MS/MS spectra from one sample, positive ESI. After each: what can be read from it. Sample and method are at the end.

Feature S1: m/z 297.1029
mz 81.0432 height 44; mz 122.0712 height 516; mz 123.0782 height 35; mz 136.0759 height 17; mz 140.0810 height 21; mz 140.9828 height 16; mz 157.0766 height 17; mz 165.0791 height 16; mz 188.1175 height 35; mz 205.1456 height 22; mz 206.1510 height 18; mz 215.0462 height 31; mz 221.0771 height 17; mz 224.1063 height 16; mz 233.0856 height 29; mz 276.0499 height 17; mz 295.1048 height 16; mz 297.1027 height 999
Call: Best ion formula, uncertain: C12H17N4O3S+. This scan alone may not settle the call. Confidence 0.85. Eluted at 0.6 min.
Peak formulas, by exact mass: 297.1027 C12H17N4O3S+ precursor; 233.0856 C11H13N4S+; 205.1456 C11H17N4+; 122.0712 C6H8N3+

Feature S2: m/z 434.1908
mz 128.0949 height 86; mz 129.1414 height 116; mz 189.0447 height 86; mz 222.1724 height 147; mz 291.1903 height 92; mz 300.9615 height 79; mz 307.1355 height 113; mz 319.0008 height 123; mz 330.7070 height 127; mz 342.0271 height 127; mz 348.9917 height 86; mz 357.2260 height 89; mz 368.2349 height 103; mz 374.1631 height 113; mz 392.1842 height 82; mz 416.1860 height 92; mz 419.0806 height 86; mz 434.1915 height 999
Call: Best ion formula, uncertain: C25H28N3O2S+. This scan alone may not settle the call. Eluted at 0.6 min.

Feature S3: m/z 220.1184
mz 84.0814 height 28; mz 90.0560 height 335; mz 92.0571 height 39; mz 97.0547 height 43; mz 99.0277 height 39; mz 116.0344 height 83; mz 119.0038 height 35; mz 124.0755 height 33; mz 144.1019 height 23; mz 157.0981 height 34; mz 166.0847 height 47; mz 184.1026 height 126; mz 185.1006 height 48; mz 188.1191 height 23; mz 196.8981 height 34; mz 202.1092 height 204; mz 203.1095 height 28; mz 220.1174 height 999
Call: Composition C9H18NO5+; not identified further. This scan alone may not settle the call. Eluted at 0.8 min.

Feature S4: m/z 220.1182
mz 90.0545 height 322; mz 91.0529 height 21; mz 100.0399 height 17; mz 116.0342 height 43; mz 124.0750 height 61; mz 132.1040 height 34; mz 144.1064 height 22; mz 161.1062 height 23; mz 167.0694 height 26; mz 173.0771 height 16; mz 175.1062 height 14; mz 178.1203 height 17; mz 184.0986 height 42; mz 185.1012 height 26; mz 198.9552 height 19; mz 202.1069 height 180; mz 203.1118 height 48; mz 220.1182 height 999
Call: Likely pantothenic acid, CC(C)(CO)C(O)C(=O)NCCC(=O)O (C9H17NO5, [M+H]+). Likely class: Organooxygen compounds. This scan alone may not settle the call. Confidence 0.87. Eluted at 0.8 min.
Structure candidates for C9H17NO5 [M+H]+, most likely first: pantothenic acid, CC(C)(CO)C(O)C(=O)NCCC(=O)O (87%); something else (13%)
Peak formulas, by exact mass: 220.1182 C9H18NO5+ precursor; 202.1069 C9H16NO4+; 124.0750 C7H10NO+; 116.0342 C4H6NO3+ from *C(=O)NCCC(=O)O; 100.0399 C4H6NO2+; 90.0545 C3H8NO2+

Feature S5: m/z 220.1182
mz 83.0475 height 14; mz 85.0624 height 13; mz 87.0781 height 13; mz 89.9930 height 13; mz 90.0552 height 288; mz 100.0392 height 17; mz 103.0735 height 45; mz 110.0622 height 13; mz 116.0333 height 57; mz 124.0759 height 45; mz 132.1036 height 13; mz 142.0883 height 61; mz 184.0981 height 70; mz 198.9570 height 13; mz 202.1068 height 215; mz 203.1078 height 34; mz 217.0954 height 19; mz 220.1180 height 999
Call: Likely pantothenic acid, CC(C)(CO)C(O)C(=O)NCCC(=O)O (C9H17NO5, [M+H]+). This scan alone may not settle the call. Confidence 0.87. Eluted at 0.9 min.
Structure candidates for C9H17NO5 [M+H]+, most likely first: pantothenic acid, CC(C)(CO)C(O)C(=O)NCCC(=O)O (87%); something else (13%)
Peak formulas, by exact mass: 220.1180 C9H18NO5+ precursor; 202.1068 C9H16NO4+; 184.0981 C9H14NO3+; 124.0759 C7H10NO+; 100.0392 C4H6NO2+; 90.0552 C3H8NO2+

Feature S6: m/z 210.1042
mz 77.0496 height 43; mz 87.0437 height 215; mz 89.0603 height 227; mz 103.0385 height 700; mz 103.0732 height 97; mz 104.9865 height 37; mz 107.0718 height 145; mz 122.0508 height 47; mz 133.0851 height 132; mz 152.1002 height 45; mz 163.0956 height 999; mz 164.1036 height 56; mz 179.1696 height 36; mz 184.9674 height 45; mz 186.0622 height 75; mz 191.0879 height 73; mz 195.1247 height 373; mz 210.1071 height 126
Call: No annotation. Eluted at 0.9 min.

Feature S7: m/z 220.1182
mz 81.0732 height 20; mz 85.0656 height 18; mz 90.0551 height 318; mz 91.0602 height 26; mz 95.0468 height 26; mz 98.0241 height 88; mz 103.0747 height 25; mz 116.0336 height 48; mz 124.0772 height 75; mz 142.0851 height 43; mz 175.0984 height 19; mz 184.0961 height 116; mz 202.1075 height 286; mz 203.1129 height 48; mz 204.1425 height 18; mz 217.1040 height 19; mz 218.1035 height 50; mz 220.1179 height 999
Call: Likely pantothenic acid, CC(C)(CO)C(O)C(=O)NCCC(=O)O (C9H17NO5, [M+H]+). Likely class: Organooxygen compounds. This scan alone may not settle the call. Confidence 0.86. Eluted at 0.9 min.
Structure candidates for C9H17NO5 [M+H]+, most likely first: pantothenic acid, CC(C)(CO)C(O)C(=O)NCCC(=O)O (86%); something else (14%)
Peak formulas, by exact mass: 220.1179 C9H18NO5+ precursor; 202.1075 C9H16NO4+; 184.0961 C9H14NO3+; 116.0336 C4H6NO3+ from *C(=O)NCCC(=O)O; 103.0747 C5H11O2+ from *C(O)C(C)(C)CO; 98.0241 C4H4NO2+; 90.0551 C3H8NO2+; 85.0656 C5H9O+

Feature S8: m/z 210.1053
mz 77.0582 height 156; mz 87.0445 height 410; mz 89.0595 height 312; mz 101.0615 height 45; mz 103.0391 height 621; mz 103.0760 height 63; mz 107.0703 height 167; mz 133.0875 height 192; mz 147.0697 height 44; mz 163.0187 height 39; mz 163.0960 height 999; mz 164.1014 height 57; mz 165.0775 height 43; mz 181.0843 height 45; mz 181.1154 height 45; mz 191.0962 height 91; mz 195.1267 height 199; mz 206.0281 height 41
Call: No confident match or formula. Eluted at 0.9 min.

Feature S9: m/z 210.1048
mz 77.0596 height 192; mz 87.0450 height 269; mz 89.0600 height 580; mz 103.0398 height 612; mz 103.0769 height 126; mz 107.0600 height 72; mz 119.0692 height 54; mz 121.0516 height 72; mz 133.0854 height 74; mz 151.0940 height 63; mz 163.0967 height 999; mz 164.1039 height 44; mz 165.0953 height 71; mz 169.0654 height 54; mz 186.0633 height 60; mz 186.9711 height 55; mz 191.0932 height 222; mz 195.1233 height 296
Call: Not annotated. Eluted at 0.9 min.

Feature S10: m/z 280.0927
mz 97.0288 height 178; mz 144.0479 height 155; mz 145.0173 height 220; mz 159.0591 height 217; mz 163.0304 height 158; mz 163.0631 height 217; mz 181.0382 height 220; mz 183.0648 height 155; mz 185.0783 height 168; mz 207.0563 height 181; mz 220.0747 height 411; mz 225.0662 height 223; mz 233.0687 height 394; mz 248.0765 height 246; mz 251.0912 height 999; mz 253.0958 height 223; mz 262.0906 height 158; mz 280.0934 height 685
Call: Small ions: 97.0288 C5H5O2+. Eluted at 0.9 min.

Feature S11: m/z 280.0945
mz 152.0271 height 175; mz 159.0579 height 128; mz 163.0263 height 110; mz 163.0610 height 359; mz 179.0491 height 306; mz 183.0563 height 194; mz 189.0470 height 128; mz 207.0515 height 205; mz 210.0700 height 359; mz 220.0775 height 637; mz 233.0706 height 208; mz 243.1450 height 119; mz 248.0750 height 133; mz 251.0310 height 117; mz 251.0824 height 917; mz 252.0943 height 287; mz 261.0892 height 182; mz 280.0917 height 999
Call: No annotation. Eluted at 1.0 min.

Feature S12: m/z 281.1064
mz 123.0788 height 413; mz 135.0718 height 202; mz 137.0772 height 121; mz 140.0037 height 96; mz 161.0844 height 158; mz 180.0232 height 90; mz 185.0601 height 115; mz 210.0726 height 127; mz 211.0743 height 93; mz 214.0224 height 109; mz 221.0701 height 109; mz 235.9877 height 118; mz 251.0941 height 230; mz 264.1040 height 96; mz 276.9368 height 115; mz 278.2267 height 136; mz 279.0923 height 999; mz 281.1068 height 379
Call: Best ion formula, uncertain: C12H17N4O2S+. This scan alone may not settle the call. Eluted at 1.0 min.

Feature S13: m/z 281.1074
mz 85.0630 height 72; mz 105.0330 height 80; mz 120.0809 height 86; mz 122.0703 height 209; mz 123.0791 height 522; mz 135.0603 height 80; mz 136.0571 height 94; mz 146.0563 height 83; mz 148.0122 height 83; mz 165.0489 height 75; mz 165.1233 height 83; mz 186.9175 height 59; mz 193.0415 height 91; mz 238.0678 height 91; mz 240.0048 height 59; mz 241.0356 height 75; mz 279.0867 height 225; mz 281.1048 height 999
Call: Small ions: 120.0809 C8H10N+. Commonly read as 120.0809 (phenylalanine immonium), though other structures fit. Eluted at 1.1 min.

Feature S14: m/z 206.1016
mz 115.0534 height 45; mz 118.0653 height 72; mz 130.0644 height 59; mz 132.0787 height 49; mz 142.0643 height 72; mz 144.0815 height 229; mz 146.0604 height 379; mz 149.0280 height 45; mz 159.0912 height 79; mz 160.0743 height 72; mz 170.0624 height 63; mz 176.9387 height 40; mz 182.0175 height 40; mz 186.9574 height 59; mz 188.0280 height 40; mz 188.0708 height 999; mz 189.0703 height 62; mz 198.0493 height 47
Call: Small ions: 144.0815 C10H10N+, 118.0653 C8H8N+. Eluted at 1.4 min.

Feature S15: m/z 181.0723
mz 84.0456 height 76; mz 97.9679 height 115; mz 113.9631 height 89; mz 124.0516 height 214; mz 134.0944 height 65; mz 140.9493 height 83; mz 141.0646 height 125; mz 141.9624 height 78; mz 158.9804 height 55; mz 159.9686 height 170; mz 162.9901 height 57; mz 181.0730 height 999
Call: Composition C7H9N4O2+; not identified further. This scan alone may not settle the call. Eluted at 1.6 min.

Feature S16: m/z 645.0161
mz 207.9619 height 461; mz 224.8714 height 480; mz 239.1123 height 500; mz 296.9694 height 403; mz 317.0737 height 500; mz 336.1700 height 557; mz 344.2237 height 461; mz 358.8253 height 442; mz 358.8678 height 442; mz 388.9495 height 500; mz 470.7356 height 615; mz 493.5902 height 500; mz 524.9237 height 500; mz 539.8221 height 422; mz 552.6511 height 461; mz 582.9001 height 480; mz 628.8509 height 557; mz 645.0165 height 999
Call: Likely inorganic or metal-containing ion. Confidence 0.65. Eluted at 1.6 min.

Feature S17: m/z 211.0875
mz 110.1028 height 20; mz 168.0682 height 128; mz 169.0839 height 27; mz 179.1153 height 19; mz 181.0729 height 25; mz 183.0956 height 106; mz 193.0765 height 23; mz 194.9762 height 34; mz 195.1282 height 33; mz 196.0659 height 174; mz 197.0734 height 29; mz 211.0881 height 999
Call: Composition C13H11N2O+; not identified further. This scan alone may not settle the call. Eluted at 1.7 min.

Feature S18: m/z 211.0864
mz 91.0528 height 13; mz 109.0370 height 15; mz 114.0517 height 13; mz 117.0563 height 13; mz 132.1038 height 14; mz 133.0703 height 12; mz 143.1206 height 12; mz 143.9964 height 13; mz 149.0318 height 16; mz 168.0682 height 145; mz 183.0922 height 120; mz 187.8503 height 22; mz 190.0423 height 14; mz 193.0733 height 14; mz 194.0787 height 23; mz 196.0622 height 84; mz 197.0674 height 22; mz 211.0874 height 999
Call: Likely Pyocyanin, C[n+]1c2ccccc2nc2c([O-])cccc21 (C13H10N2O, [M+H]+). This scan alone may not settle the call. Confidence 0.70. Eluted at 1.7 min.
Structure candidates, most likely first: Pyocyanin, C[n+]1c2ccccc2nc2c([O-])cccc21 as [M+H]+ (70%); C[n+]1c2ccccc2nc2cc(O)ccc21 as [M]+ (8%); something else (22%)
Peak formulas, by exact mass: 211.0874 C13H11N2O+ precursor; 183.0922 C12H11N2+; 168.0682 C11H8N2+•

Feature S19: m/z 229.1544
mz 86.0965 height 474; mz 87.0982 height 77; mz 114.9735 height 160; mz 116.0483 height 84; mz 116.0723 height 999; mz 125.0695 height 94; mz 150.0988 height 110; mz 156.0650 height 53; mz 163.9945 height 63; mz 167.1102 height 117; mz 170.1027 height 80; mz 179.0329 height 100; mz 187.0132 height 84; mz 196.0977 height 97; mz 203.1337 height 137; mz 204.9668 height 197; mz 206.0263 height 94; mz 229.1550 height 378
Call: Composition C11H21N2O3+; not identified further. This scan alone may not settle the call. Much of the strong signal is not assigned to this ion. Eluted at 1.8 min.

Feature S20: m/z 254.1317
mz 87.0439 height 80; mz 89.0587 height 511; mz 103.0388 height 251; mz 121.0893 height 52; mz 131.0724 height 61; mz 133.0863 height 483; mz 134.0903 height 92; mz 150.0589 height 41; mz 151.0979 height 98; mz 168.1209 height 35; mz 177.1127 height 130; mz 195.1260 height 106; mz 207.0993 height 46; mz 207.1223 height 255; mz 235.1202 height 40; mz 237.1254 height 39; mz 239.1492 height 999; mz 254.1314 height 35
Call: No annotation. Eluted at 1.8 min.

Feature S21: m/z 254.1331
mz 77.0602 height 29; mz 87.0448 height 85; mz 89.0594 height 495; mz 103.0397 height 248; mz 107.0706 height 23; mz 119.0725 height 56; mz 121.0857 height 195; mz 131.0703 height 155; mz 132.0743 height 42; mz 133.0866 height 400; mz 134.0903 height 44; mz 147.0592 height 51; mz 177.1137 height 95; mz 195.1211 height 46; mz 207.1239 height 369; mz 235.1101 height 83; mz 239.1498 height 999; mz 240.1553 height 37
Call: Small ions: 121.0857 C5H13O3+, 89.0594 C4H9O2+. Commonly read as 89.0594 (polyethylene glycol unit), though other structures fit. Eluted at 1.8 min.

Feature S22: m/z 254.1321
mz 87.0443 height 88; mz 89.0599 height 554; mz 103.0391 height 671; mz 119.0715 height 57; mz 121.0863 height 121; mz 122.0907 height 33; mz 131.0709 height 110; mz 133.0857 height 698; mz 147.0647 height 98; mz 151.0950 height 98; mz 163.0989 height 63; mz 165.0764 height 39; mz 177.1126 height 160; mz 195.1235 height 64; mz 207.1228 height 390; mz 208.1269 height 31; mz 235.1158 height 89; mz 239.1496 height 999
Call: Likely magnesium adduct ion: MgC8H21N3O3Na+. Confidence 0.52. Eluted at 1.8 min.

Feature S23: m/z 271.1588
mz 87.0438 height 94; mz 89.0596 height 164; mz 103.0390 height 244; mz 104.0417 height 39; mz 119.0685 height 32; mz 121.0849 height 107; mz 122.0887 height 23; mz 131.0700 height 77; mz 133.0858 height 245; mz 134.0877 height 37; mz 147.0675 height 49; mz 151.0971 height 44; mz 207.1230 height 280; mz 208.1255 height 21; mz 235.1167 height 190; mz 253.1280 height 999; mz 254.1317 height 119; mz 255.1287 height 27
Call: No annotation. Eluted at 1.8 min.

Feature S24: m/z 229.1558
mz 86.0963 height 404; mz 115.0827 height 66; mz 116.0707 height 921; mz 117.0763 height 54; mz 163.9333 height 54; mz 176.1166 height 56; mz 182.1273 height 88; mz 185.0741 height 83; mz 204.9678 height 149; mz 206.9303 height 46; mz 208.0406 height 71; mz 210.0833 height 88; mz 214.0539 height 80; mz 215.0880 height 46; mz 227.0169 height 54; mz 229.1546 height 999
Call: Ion C11H21N2O3+, likely [M+H]+ of C11H20N2O3; structure open. This scan alone may not settle the call. Confidence 0.77. Eluted at 1.8 min.
Structure candidates for C11H20N2O3 [M+H]+, most likely first: H-Ile-Pro-OH, CCC(C)C(N)C(=O)N1CCCC1C(=O)O (14%); Leucylproline, CC(C)CC(N)C(=O)N1CCCC1C(=O)O (10%); something else (76%)
Peak formulas, by exact mass: 229.1546 C11H21N2O3+ precursor; 116.0707 C5H10NO2+; 86.0963 C5H12N+

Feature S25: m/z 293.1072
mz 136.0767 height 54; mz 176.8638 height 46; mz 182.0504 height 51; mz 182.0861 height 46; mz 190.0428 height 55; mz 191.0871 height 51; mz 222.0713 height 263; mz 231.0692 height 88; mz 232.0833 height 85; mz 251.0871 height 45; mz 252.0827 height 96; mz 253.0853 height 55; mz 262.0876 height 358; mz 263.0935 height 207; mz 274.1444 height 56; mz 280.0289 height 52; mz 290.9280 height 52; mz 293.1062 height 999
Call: No confident match or formula. Eluted at 1.9 min.

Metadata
Sample origin: Homo sapiens
Mass spectrometer: maXis
Study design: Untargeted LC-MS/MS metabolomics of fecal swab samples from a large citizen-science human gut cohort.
Material: feces
Clinical group: unhealthy (not otherwise specified)
Extract: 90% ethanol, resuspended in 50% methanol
Dataset: AmericanGut3K dataset
Tags: Fecal
